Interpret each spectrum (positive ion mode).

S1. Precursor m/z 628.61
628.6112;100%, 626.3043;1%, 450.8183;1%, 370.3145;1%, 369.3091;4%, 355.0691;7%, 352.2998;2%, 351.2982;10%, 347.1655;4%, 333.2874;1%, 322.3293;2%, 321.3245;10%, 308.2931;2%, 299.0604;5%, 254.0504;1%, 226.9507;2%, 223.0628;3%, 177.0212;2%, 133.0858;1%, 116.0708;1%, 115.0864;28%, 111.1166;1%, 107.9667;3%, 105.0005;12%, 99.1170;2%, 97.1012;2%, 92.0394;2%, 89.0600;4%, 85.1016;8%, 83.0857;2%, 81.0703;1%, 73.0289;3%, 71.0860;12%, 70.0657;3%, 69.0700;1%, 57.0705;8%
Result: By mass alone: 115.0864 C5H11N2O+, 99.1170 C7H15+, 97.1012 C7H13+, 89.0600 C4H9O2+, 85.1016 C6H13+, 83.0857 C6H11+, 73.0289 C3H5O2+, 71.0860 C5H11+, 70.0657 C4H8N+, 57.0705 C4H9+. No confident formula. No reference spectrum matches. Elutes at 1207 s.

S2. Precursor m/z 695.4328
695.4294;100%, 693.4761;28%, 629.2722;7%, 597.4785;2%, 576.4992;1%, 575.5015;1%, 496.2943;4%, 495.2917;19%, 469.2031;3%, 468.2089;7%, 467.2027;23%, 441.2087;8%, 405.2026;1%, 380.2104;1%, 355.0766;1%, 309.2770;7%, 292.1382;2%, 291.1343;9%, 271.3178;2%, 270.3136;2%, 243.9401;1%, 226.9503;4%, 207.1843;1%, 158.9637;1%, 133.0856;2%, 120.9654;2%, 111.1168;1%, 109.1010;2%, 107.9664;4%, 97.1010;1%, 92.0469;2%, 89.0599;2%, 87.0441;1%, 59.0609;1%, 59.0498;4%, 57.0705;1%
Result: By mass alone: 109.1010 C8H13+, 89.0599 C4H9O2+, 59.0498 C3H7O+. No confident formula. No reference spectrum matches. Elutes at 1209 s.

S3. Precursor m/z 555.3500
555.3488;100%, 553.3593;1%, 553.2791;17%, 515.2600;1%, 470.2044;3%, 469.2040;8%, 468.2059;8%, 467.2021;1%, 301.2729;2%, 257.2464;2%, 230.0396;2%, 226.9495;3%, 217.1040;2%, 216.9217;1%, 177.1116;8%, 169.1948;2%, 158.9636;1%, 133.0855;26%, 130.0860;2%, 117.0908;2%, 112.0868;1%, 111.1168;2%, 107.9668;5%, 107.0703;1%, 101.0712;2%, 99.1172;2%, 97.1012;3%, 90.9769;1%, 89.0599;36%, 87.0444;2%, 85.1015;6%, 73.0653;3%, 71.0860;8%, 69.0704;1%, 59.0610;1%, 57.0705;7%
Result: By mass alone: 111.1168 C8H15+, 101.0712 C4H9N2O+, 97.1012 C7H13+, 89.0599 C4H9O2+, 87.0444 C4H7O2+, 85.1015 C6H13+, 73.0653 C4H9O+, 71.0860 C5H11+, 57.0705 C4H9+. Possible markers: 89.0599 (polyethylene glycol unit). No confident formula. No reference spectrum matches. Elutes at 1216 s.

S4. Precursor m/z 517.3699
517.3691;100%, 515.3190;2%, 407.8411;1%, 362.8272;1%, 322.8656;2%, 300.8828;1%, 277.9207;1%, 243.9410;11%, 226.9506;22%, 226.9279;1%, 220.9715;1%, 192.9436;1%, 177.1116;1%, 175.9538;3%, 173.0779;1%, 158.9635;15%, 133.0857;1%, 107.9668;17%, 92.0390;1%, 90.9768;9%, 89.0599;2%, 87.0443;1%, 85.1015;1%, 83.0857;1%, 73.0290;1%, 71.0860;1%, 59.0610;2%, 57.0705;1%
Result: By mass alone: 89.0599 C4H9O2+, 59.0610 C2H7N2+. No confident formula. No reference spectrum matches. Elutes at 1221 s.

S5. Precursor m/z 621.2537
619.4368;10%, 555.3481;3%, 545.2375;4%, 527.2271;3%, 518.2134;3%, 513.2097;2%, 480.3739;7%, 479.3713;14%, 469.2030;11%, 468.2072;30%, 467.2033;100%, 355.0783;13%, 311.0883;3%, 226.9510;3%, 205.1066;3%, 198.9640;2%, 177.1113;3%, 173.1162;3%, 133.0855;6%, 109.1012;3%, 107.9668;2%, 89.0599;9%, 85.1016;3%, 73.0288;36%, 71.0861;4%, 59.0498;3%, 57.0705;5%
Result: By mass alone: 89.0599 C4H9O2+, 73.0288 C3H5O2+. No confident formula. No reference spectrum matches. Elutes at 1222 s.

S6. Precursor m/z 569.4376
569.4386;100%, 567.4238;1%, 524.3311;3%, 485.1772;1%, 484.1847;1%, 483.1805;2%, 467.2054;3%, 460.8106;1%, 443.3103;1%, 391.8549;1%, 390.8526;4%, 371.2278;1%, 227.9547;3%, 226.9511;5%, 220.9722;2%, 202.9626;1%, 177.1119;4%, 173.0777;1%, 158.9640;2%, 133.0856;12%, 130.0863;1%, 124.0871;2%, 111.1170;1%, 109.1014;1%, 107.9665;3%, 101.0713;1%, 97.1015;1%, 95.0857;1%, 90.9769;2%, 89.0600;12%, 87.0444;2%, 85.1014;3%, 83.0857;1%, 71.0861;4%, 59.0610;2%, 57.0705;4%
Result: By mass alone: 124.0871 C6H10N3+, 111.1170 C8H15+, 109.1014 C8H13+, 101.0713 C4H9N2O+, 97.1015 C7H13+, 95.0857 C7H11+, 89.0600 C4H9O2+, 87.0444 C4H7O2+, 85.1014 C6H13+, 83.0857 C6H11+, 71.0861 C5H11+, 59.0610 C2H7N2+, 57.0705 C4H9+. Possible markers: 89.0600 (polyethylene glycol unit). No confident formula. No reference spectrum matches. Elutes at 1234 s.

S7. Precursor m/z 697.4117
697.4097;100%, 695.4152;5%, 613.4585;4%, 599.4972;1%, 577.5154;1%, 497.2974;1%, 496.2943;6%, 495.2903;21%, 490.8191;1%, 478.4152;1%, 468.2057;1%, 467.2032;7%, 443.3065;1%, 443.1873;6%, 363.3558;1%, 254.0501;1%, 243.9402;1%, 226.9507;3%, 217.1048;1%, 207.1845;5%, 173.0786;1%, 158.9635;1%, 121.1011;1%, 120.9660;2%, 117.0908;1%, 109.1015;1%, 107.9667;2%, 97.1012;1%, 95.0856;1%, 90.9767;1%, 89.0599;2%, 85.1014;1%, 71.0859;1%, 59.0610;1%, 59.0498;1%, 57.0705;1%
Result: By mass alone: 89.0599 C4H9O2+, 71.0859 C5H11+. No confident formula. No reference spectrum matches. Elutes at 1242 s.

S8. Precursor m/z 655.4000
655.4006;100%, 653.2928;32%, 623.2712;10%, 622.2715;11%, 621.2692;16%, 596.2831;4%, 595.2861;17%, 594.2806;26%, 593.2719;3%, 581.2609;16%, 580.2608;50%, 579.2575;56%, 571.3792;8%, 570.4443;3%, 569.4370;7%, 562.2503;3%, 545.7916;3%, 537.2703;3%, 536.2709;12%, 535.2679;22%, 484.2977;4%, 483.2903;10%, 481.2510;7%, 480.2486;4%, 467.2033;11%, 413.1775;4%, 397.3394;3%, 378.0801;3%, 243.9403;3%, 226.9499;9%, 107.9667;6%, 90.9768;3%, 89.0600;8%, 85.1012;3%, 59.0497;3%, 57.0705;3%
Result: By mass alone: 89.0600 C4H9O2+, 85.1012 C6H13+, 59.0497 C3H7O+, 57.0705 C4H9+. No confident formula. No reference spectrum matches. Elutes at 1245 s.

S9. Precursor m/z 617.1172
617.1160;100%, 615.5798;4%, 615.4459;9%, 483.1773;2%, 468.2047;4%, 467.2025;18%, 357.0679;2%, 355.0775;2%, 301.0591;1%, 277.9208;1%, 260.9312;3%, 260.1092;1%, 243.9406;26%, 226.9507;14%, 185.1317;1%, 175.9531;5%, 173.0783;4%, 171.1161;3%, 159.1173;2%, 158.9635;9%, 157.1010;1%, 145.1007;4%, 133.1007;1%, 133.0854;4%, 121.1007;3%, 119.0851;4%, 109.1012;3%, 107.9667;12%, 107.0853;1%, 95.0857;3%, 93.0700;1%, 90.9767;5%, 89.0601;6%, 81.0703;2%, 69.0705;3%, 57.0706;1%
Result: By mass alone: 159.1173 C12H15+, 157.1010 C12H13+, 119.0851 C9H11+, 109.1012 C8H13+, 107.0853 C8H11+, 95.0857 C7H11+, 93.0700 C7H9+, 89.0601 C4H9O2+, 81.0703 C6H9+, 69.0705 C5H9+, 57.0706 C4H9+. Possible markers: 89.0601 (polyethylene glycol unit). No confident formula. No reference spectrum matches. Elutes at 1248 s.

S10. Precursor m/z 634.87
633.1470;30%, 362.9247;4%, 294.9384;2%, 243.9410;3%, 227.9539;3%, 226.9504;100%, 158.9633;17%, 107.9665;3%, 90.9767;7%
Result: Likely inorganic or metal-containing ion. Elutes at 1259 s.

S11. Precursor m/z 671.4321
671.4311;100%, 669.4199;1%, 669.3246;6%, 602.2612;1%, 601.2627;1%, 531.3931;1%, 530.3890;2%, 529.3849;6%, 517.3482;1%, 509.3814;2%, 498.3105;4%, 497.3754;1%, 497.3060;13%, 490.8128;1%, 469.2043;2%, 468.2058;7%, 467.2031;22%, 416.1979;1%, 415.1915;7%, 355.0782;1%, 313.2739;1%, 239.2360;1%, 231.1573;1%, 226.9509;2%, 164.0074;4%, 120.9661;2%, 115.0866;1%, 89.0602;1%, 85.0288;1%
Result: By mass alone: 115.0866 C5H11N2O+, 89.0602 C4H9O2+. No confident formula. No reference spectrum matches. Elutes at 1278 s.

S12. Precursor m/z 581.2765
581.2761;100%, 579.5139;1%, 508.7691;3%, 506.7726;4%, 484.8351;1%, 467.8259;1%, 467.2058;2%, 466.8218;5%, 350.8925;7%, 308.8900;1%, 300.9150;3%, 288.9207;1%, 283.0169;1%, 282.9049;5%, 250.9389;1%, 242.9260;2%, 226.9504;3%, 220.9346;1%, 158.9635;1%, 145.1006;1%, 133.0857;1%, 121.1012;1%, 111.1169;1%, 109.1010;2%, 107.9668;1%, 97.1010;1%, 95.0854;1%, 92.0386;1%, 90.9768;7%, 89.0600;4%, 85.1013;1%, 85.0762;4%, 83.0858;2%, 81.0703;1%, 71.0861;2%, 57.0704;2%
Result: By mass alone: 121.1012 C9H13+, 111.1169 C8H15+, 109.1010 C8H13+, 97.1010 C7H13+, 95.0854 C7H11+, 89.0600 C4H9O2+, 85.1013 C6H13+, 85.0762 C4H9N2+, 83.0858 C6H11+, 81.0703 C6H9+, 71.0861 C5H11+, 57.0704 C4H9+. Possible markers: 89.0600 (polyethylene glycol unit). No confident formula. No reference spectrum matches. Elutes at 1282 s.

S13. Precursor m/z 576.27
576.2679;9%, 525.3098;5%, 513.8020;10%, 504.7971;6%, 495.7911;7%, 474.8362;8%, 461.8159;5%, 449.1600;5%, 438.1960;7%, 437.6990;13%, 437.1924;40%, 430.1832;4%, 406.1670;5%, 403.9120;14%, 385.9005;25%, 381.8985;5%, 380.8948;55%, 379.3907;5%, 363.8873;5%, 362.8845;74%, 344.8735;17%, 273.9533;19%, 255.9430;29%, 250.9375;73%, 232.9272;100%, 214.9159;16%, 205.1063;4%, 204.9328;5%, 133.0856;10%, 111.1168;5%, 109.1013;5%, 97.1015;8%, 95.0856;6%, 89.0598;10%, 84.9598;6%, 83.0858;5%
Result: By mass alone: 111.1168 C8H15+, 97.1015 C7H13+, 95.0856 C7H11+, 89.0598 C4H9O2+. No confident formula. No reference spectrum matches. Elutes at 1288 s.

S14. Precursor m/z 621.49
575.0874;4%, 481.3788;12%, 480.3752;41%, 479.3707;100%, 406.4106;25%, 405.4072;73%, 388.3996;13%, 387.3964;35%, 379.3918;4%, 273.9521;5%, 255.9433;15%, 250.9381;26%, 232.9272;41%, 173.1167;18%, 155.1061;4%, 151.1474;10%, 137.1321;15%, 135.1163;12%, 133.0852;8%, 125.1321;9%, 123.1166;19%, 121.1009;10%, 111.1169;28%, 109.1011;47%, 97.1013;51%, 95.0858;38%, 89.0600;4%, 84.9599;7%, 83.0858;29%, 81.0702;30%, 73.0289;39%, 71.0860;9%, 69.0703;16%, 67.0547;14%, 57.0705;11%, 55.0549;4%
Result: By mass alone: 125.1321 C9H17+, 123.1166 C9H15+, 121.1009 C9H13+, 111.1169 C8H15+, 109.1011 C8H13+, 97.1013 C7H13+, 95.0858 C7H11+, 83.0858 C6H11+, 81.0702 C6H9+, 73.0289 C3H5O2+, 71.0860 C5H11+, 69.0703 C5H9+, 67.0547 C5H7+, 57.0705 C4H9+. No confident formula. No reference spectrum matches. Elutes at 1294 s.

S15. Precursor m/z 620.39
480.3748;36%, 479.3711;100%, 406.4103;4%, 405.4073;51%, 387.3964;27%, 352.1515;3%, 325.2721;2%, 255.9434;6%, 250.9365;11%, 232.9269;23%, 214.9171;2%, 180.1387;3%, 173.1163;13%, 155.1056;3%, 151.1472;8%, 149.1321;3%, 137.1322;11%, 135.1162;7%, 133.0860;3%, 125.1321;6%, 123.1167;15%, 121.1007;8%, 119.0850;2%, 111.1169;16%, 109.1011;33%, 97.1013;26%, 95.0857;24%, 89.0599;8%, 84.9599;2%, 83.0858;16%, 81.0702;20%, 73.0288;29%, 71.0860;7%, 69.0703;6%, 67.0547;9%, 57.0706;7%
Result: By mass alone: 137.1322 C10H17+, 125.1321 C9H17+, 123.1167 C9H15+, 111.1169 C8H15+, 109.1011 C8H13+, 97.1013 C7H13+, 95.0857 C7H11+, 89.0599 C4H9O2+, 83.0858 C6H11+, 81.0702 C6H9+, 73.0288 C3H5O2+, 71.0860 C5H11+, 69.0703 C5H9+, 67.0547 C5H7+, 57.0706 C4H9+. No confident formula. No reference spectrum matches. Elutes at 1297 s.

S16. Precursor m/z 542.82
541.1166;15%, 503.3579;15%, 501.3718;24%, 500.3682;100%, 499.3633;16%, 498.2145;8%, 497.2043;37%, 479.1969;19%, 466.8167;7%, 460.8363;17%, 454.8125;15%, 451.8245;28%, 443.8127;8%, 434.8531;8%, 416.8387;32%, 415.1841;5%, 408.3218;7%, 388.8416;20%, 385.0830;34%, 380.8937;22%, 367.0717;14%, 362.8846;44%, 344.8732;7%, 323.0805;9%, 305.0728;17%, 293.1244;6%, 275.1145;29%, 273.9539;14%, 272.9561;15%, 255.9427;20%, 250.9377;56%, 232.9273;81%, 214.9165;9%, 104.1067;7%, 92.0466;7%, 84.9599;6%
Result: Likely inorganic or metal-containing ion. This scan alone may not settle the call. Elutes at 1308 s.

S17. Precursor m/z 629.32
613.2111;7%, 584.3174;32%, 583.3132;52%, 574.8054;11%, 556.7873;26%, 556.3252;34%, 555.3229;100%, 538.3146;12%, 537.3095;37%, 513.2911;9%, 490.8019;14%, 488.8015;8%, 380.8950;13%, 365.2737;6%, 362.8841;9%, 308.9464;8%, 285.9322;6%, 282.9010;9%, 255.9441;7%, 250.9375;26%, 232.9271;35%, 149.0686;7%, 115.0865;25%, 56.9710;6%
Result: By mass alone: 115.0865 C5H11N2O+. No confident formula. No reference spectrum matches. Elutes at 1309 s.

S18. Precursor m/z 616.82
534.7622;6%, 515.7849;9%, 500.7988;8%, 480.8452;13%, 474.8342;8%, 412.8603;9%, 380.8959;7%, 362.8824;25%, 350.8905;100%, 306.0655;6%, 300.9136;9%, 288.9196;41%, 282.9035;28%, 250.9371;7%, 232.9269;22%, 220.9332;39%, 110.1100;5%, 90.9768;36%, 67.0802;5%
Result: Likely inorganic or metal-containing ion. Elutes at 1320 s.

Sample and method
Organism: Nostoc punctiforme
Instrument: Q Exactive
Study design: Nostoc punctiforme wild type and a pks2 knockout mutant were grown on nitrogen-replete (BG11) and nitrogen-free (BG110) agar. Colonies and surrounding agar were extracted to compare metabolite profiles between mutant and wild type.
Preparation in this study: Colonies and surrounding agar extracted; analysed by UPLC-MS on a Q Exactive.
Sample: strain: ATCC 29133 (PCC 73102); extract: colony and surrounding agar; genotype: wild type
Data set: Nostoc punctiforme ATCC 29133
